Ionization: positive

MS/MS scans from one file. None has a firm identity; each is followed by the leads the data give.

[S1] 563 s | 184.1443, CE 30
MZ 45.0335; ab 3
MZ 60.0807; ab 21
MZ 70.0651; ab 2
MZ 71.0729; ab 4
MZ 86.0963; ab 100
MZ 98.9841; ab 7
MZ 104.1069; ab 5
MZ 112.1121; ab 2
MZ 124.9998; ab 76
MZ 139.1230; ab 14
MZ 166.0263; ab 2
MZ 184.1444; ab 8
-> Ion formula probably C9H18N3O+. (p = 0.71)

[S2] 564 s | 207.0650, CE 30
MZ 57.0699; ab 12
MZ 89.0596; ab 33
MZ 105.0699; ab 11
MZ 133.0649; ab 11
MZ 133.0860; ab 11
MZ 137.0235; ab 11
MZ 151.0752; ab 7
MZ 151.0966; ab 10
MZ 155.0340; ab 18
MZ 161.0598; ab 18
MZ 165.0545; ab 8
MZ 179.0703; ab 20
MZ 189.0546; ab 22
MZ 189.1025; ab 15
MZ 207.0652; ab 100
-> Composition C11H11O4+; not identified further. (p = 1.00)

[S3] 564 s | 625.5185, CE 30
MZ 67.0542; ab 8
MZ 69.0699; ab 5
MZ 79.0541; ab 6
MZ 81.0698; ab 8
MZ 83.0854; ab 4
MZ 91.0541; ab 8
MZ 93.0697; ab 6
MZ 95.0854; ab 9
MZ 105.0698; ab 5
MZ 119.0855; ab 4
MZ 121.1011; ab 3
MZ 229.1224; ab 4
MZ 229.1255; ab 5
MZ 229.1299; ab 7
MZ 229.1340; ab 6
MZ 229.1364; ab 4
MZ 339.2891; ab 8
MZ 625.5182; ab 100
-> Ion C41H69O4+, likely [M+H-H2O]+ of C41H70O5; structure open. Likely class: Glycerolipids. (p = 0.87)

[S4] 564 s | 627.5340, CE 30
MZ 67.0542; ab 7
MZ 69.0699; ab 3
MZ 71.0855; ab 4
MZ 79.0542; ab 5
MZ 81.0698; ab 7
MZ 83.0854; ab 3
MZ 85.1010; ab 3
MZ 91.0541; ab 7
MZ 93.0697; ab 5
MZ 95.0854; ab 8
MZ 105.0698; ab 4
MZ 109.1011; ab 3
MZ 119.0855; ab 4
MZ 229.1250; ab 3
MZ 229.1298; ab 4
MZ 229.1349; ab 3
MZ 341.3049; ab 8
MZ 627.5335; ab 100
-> Ion formula probably C41H71O4+.

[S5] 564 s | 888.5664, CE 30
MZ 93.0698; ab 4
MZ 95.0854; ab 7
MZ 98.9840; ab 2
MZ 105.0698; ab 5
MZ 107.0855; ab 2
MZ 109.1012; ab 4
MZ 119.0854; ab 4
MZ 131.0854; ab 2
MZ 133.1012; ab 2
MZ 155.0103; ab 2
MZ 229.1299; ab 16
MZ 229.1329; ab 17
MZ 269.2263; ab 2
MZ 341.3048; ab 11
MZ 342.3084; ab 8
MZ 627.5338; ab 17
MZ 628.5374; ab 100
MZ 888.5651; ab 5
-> Ion formula probably C47H84O13P+. What was isolated is the M+1 isotope of that ion.

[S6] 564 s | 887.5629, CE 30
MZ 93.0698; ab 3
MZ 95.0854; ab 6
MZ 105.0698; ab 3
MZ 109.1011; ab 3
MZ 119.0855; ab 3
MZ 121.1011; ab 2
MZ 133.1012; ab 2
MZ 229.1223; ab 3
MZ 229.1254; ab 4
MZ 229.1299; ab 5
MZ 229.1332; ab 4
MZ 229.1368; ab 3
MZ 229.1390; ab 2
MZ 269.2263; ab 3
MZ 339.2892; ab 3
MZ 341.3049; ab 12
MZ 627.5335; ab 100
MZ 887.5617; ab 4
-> Ion C47H84O13P+, likely [M+H]+ of C47H83O13P; structure open. Likely class: Glycerophospholipids. (p = 0.84)

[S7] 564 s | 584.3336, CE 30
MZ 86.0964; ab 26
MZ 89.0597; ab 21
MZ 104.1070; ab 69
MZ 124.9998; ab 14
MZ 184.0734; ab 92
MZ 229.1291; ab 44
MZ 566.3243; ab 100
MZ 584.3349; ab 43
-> Fragments: 566.3243 C30H49NO7P+, 184.0734 C5H15NO4P+, 104.1070 C5H14NO+, 86.0964 C5H12N+. Ion C30H51NO8P+, likely [M+H]+ of C30H50NO8P; structure open. Likely class: Glycerophospholipids. (p = 0.90)

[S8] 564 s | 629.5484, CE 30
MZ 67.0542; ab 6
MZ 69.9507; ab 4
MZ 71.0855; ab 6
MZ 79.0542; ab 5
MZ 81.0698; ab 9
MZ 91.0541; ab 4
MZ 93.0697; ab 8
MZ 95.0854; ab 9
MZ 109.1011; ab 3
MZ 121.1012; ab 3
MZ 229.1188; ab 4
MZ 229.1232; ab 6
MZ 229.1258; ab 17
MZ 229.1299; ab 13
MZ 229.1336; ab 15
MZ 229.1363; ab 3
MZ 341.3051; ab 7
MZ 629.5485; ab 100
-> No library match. Formula: undetermined. Small ions: 95.0854 C7H11+, 93.0697 C7H9+, 81.0698 C6H9+, 71.0855 C5H11+, 67.0542 C5H7+.
